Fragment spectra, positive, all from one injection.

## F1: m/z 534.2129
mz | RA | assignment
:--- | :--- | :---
534.2127 | 39 | C30H32NO8+ (precursor)
336.1229 | 6 | C20H18NO4+
320.0918 | 100 | C19H14NO4+
286.0794 | 16 | 
285.0757 | 9 | C16H13O5+
Best ion formula, uncertain: C30H32NO8+. Confidence 0.85. Collision energy 27.5.

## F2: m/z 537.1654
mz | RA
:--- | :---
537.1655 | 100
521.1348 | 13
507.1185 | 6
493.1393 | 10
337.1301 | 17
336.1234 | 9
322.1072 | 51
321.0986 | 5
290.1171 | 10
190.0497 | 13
Formula candidates: C31H25N2O7+ (93% of fragment height). Collision energy 27.5.

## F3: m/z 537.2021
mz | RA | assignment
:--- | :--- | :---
537.2023 | 19 | C32H29N2O6+ (precursor)
334.1072 | 100 | C20H16NO4+
319.0837 | 43 | C19H13NO4+•
318.0761 | 10 | C19H12NO4+
304.0602 | 7 | C18H10NO4+
290.0805 | 9 | C18H12NO3+
Best ion formula, uncertain: C32H29N2O6+. Confidence 0.80. Collision energy 27.5.

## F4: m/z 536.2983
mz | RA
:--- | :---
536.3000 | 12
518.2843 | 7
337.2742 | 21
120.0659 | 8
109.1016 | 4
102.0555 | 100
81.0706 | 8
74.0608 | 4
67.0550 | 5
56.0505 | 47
By mass alone: 120.0659 C4H10NO3+, 102.0555 C4H8NO2+, 81.0706 C6H9+. Collision energy 27.5.

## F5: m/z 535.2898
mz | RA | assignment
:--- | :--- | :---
535.2911 | 31 | C29H43O9+ (precursor)
421.2580 | 85 | C24H37O6+
403.2477 | 36 | C24H35O5+
259.2055 | 33 | C18H27O+
159.1169 | 29 | C12H15+
147.1169 | 33 | C11H15+
133.1013 | 32 | C10H13+
119.0857 | 31 | C9H11+
115.0393 | 100 | C5H7O3+
105.0703 | 31 | C8H9+
Best ion formula, uncertain: C29H43O9+. Confidence 0.73. Collision energy 27.5.

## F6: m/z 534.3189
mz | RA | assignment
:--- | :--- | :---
534.3193 | 21 | C26H49NO8P+ (precursor)
184.0733 | 100 | C5H15NO4P+
125.0000 | 11 | C2H6O4P+
104.1076 | 3 | 
86.0971 | 22 | C5H12N+
60.0817 | 5 | C3H10N+
Probably PC 18:2, C26H48NO8P, as [M+H]+. Confidence 0.72. Collision energy 27.5.

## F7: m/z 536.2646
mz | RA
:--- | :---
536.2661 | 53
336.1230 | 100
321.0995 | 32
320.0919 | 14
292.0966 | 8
Formula candidates: C31H38NO7+ (96% of fragment height). The first would be C31H37NO7 as [M+H]+. If C31H38NO7+: assigned ions: 336.1230 C20H18NO4+, 320.0919 C19H14NO4+, 292.0966 C18H14NO3+. Collision energy 27.5.

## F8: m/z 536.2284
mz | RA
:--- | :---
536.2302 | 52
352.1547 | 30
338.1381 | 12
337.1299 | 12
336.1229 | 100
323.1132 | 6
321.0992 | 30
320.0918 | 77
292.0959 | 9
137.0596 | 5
Formula candidates: C30H34NO8+ (92% of fragment height). The first would be C30H33NO8 as [M+H]+. If C30H34NO8+: fragments: 352.1547 C21H22NO4+, 338.1381 C20H20NO4+, 337.1299 C17H21O7+, 336.1229 C20H18NO4+, 323.1132 C16H19O7+, 320.0918 C19H14NO4+, 292.0959 C18H14NO3+, 137.0596 C8H9O2+. Collision energy 27.5.

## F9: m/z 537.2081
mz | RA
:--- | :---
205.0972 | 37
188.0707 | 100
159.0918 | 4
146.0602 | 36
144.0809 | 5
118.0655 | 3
Formula candidates: C25H33N2O11+ (100% of fragment height). If C25H33N2O11+: peaks explained: 205.0972 C11H13N2O2+, 188.0707 C11H10NO2+, 159.0918 C10H11N2+, 146.0602 C9H8NO+, 144.0809 C10H10N+. Collision energy 27.5.

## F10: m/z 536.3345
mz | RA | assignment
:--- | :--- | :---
536.3337 | 17 | C26H51NO8P+ (precursor)
518.3239 | 45 | C26H49NO7P+
184.0733 | 100 | C5H15NO4P+
124.9998 | 14 | C2H6O4P+
104.1074 | 69 | C5H14NO+
86.0970 | 35 | C5H12N+
60.0817 | 10 | C3H10N+
A weak lead: LPC 18:2;O, C26H50NO8P, [M+H]+. Confidence 0.95. Collision energy 27.5.

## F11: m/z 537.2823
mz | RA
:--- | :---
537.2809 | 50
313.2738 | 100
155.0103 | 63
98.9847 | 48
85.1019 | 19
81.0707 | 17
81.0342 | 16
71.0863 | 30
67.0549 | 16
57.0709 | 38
By mass alone: 85.1019 C6H13+, 81.0342 C5H5O+, 67.0549 C5H7+. Formula candidates: C25H46O10P+ (71% of fragment height); C30H42NaO7+ (71% of fragment height). Collision energy 27.5.

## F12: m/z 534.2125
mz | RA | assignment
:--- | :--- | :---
534.2128 | 39 | C30H32NO8+ (precursor)
320.0918 | 100 | C19H14NO4+
292.0967 | 3 | 
Best ion formula, uncertain: C30H32NO8+. Class: Naphthalenes. Confidence 0.85. Collision energy 27.5.

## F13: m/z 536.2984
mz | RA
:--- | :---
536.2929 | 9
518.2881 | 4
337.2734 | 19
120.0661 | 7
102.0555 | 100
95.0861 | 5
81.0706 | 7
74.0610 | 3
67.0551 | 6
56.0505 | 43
By mass alone: 120.0661 C4H10NO3+, 102.0555 C4H8NO2+, 95.0861 C7H11+, 81.0706 C6H9+. Collision energy 27.5.

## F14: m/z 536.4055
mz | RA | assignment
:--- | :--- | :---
536.4057 | 28 | C30H54N3O5+ (precursor)
324.2645 | 7 | C18H34N3O2+
307.2377 | 53 | C18H31N2O2+
290.2112 | 6 | C18H28NO2+
289.2273 | 10 | C18H29N2O+
171.1491 | 20 | C9H19N2O+
154.1227 | 100 | C9H16NO+
153.1388 | 6 | C9H17N2+
109.1016 | 10 | C8H13+
56.0504 | 6 | C3H6N+
Ion C30H54N3O5+, likely [M+H]+ of C30H53N3O5; structure open. Confidence 0.83. Collision energy 27.5.

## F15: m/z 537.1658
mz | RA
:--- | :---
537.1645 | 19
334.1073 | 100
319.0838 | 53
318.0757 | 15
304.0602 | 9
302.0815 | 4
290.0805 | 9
Formula candidates: C31H25N2O7+ (100% of fragment height). Collision energy 27.5.

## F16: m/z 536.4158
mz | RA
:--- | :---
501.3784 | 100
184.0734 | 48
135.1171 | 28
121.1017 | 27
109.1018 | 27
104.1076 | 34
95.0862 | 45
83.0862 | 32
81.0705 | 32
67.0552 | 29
Mass differences fit H2O + NH3 to 501.3784. By mass alone: 135.1171 C10H15+, 121.1017 C9H13+, 109.1018 C8H13+, 104.1076 C5H14NO+, 95.0862 C7H11+, 83.0862 C6H11+, 81.0705 C6H9+. Often a marker: 104.1076 (choline); isomers are possible. Collision energy 27.5.

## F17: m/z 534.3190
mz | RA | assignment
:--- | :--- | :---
516.3083 | 64 | C26H47NO7P+
498.3008 | 4 | 
184.0734 | 100 | C5H15NO4P+
125.0003 | 16 | C2H6O4P+
104.1075 | 79 | C5H14NO+
86.0971 | 41 | C5H12N+
60.0817 | 10 | C3H10N+
Probably PC 18:2, C26H48NO8P, as [M+H]+. Confidence 0.76. Collision energy 27.5.

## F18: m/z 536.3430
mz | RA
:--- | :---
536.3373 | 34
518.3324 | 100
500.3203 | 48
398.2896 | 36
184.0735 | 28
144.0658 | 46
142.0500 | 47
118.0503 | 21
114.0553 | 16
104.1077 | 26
Mass differences fit H2O to 518.3324. By mass alone: 144.0658 C6H10NO3+, 142.0500 C6H8NO3+, 118.0503 C4H8NO3+, 114.0553 C5H8NO2+, 104.1077 C5H14NO+. Often a marker: 104.1077 (choline); isomers are possible. Collision energy 27.5.

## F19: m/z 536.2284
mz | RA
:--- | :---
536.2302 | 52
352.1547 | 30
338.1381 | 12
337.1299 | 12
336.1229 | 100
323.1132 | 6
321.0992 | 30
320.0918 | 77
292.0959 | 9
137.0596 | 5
Formula candidates: C30H34NO8+ (92% of fragment height). The first would be C30H33NO8 as [M+H]+. If C30H34NO8+: assigned ions: 352.1547 C21H22NO4+, 338.1381 C20H20NO4+, 337.1299 C17H21O7+, 336.1229 C20H18NO4+, 323.1132 C16H19O7+, 320.0918 C19H14NO4+, 292.0959 C18H14NO3+, 137.0596 C8H9O2+. Collision energy 27.5.

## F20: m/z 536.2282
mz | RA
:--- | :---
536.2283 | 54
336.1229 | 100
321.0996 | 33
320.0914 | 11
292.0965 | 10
Formula candidates: C30H34NO8+ (100% of fragment height). If C30H34NO8+: main product ions: 336.1229 C20H18NO4+, 320.0914 C19H14NO4+, 292.0965 C18H14NO3+. Collision energy 27.5.

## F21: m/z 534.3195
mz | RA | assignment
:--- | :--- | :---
534.3189 | 68 | C26H49NO8P+ (precursor)
184.0734 | 100 | C5H15NO4P+
125.0000 | 16 | C2H6O4P+
104.1075 | 86 | C5H14NO+
86.0971 | 37 | C5H12N+
60.0817 | 11 | C3H10N+
Probably PC 18:2, C26H48NO8P, as [M+H]+. Confidence 0.88. Collision energy 27.5.

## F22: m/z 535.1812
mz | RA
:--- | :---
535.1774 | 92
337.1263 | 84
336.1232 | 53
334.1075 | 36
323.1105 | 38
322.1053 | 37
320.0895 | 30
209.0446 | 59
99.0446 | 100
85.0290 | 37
By mass alone: 99.0446 C5H7O2+, 85.0290 C4H5O2+. Collision energy 27.5.

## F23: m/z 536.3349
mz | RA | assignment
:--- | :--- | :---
518.3242 | 23 | C26H49NO7P+
320.0913 | 4 | 
184.0734 | 100 | C5H15NO4P+
125.0000 | 11 | C2H6O4P+
104.1075 | 7 | C5H14NO+
86.0971 | 22 | C5H12N+
60.0817 | 5 | C3H10N+
A weak lead: LPC 18:2;O, C26H50NO8P, [M+H]+. Confidence 0.93. Collision energy 27.5.

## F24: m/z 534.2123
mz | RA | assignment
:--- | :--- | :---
534.2122 | 37 | C30H32NO8+ (precursor)
320.0916 | 100 | C19H14NO4+
Best ion formula, uncertain: C30H32NO8+. Confidence 0.85. Collision energy 27.5.

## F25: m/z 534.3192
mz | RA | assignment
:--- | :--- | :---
534.3201 | 67 | C26H49NO8P+ (precursor)
336.1219 | 4 | 
334.1078 | 6 | 
320.0922 | 3 | 
184.0734 | 100 | C5H15NO4P+
125.0003 | 14 | C2H6O4P+
104.1075 | 84 | C5H14NO+
86.0971 | 42 | C5H12N+
60.0816 | 10 | C3H10N+
Probably PC 18:2, C26H48NO8P, as [M+H]+. Confidence 0.87. Collision energy 27.5.

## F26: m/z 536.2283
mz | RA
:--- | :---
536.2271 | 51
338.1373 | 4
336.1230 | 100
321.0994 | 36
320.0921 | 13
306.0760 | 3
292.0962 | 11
Formula candidates: C30H34NO8+ (100% of fragment height). If C30H34NO8+: fragment formulas: 336.1230 C20H18NO4+, 320.0921 C19H14NO4+, 292.0962 C18H14NO3+. Collision energy 27.5.

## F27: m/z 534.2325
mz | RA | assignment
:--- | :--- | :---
534.2354 | 100 | C27H36NO10+ (precursor)
372.1809 | 31 | C21H26NO5+
354.1719 | 11 | 
291.1013 | 11 | C19H15O3+
222.1126 | 15 | C12H16NO3+
205.1098 | 12 | C12H15NO2+•
204.1019 | 53 | C12H14NO2+
190.0861 | 9 | C11H12NO2+
165.0912 | 9 | C10H13O2+
151.0753 | 9 | C9H11O2+
Ion C27H36NO10+, likely [M+H]+ of C27H35NO10; structure open. Confidence 0.88. Collision energy 27.5.

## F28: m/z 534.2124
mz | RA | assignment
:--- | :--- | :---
534.2134 | 34 | C30H32NO8+ (precursor)
320.0917 | 100 | C19H14NO4+
292.0960 | 3 | 
Best ion formula, uncertain: C30H32NO8+. Class: Naphthalenes. Confidence 0.85. Collision energy 27.5.

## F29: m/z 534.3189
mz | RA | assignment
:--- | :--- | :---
534.3195 | 28 | C26H49NO8P+ (precursor)
184.0734 | 100 | C5H15NO4P+
125.0002 | 10 | C2H6O4P+
104.1074 | 17 | C5H14NO+
86.0970 | 22 | C5H12N+
60.0816 | 6 | C3H10N+
Probably PC 18:2, C26H48NO8P, as [M+H]+. Confidence 0.72. Collision energy 27.5.

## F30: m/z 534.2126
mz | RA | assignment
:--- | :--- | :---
534.2047 | 29 | 
336.1230 | 18 | C20H18NO4+
322.1068 | 7 | C19H16NO4+
321.0982 | 4 | C16H17O7+
320.0917 | 100 | C19H14NO4+
292.0964 | 4 | C18H14NO3+
Best ion formula, uncertain: C30H32NO8+. Class: Naphthalenes. Confidence 0.85. Collision energy 27.5.

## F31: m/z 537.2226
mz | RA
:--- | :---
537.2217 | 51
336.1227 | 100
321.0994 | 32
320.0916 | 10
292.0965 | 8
Formula candidates: C29H33N2O8+ (100% of fragment height). Collision energy 27.5.

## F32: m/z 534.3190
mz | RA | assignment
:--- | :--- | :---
516.3080 | 36 | C26H47NO7P+
336.1227 | 3 | 
184.0733 | 100 | C5H15NO4P+
124.9999 | 14 | C2H6O4P+
104.1074 | 34 | C5H14NO+
86.0971 | 27 | C5H12N+
60.0817 | 7 | C3H10N+
Probably PC 18:2, C26H48NO8P, as [M+H]+. Confidence 0.76. Collision energy 27.5.

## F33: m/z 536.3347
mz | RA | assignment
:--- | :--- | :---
536.3372 | 34 | C26H51NO8P+ (precursor)
518.3246 | 31 | C26H49NO7P+
184.0734 | 100 | C5H15NO4P+
124.9999 | 16 | C2H6O4P+
104.1075 | 80 | C5H14NO+
86.0971 | 31 | C5H12N+
60.0817 | 10 | C3H10N+
A weak lead: LPC 18:2;O, C26H50NO8P, [M+H]+. Confidence 0.95. Collision energy 27.5.

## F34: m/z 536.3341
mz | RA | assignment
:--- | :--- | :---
536.3350 | 18 | C26H51NO8P+ (precursor)
518.3242 | 42 | C26H49NO7P+
320.0920 | 4 | 
184.0734 | 100 | C5H15NO4P+
125.0000 | 16 | C2H6O4P+
104.1074 | 68 | C5H14NO+
86.0971 | 33 | C5H12N+
60.0818 | 9 | C3H10N+
A weak lead: LPC 18:2;O, C26H50NO8P, [M+H]+. Confidence 0.95. Collision energy 27.5.

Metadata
Organism listed for the study: Coptis chinensis
Acquired on: Q Exactive
Study: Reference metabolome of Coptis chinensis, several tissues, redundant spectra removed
